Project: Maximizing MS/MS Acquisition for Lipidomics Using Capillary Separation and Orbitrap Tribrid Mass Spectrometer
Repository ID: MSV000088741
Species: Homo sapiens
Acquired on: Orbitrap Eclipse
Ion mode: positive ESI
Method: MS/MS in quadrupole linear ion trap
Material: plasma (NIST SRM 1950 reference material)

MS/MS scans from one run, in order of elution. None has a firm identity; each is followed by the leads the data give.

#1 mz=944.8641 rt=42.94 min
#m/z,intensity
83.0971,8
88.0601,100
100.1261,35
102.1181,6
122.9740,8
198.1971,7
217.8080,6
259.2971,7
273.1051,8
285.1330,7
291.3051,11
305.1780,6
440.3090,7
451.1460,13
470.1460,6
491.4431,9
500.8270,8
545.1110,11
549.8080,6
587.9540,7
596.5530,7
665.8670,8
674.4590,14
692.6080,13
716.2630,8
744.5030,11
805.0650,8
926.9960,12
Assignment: Tentative composition C60H114NO6+.

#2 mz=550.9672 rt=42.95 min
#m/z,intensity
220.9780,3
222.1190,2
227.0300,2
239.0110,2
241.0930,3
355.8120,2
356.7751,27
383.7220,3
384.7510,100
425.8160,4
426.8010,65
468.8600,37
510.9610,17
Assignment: Reads as inorganic or metal-containing ion. Confidence 0.65.

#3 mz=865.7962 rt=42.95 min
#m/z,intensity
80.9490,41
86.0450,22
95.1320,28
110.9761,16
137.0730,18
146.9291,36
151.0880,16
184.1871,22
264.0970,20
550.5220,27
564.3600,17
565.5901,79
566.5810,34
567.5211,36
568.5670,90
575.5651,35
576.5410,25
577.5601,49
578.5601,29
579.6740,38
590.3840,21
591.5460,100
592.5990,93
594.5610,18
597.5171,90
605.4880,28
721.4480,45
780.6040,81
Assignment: Tentative composition C53H105N2O6+. This ion alone may not settle the call.

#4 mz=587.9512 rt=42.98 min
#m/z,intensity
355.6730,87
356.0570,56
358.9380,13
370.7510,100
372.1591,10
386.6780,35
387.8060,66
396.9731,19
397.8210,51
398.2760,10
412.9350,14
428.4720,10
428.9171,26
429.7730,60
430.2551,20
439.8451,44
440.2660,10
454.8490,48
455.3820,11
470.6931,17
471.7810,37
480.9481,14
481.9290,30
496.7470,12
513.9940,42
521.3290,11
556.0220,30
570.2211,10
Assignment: Reads as inorganic or metal-containing ion. Confidence 0.65.

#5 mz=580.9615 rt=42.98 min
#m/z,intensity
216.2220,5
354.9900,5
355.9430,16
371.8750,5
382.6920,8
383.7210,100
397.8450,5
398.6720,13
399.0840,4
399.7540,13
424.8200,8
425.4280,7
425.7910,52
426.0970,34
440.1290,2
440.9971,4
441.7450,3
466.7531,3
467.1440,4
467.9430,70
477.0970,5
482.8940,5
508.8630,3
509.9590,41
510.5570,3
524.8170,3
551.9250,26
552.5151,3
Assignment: Reads as inorganic or metal-containing ion. Confidence 0.65.

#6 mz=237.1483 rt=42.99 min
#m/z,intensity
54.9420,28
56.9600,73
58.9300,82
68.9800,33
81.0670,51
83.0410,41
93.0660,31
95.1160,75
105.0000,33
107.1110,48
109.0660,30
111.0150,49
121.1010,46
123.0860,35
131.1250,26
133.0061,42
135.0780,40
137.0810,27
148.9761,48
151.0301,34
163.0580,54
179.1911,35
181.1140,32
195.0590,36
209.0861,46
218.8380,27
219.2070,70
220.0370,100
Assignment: Unassigned.

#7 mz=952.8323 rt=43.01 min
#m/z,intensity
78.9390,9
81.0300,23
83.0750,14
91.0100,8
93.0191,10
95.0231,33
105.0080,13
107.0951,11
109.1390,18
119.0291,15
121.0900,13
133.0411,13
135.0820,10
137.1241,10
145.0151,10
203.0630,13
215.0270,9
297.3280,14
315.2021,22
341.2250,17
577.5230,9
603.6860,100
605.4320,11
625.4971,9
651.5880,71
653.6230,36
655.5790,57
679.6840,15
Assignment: Tentative composition C61H110NO6+.

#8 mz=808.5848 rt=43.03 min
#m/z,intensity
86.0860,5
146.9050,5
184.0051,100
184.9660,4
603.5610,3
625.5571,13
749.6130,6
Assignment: Tentative composition C46H83NO8P+. Much of the strong signal is not assigned to this ion.
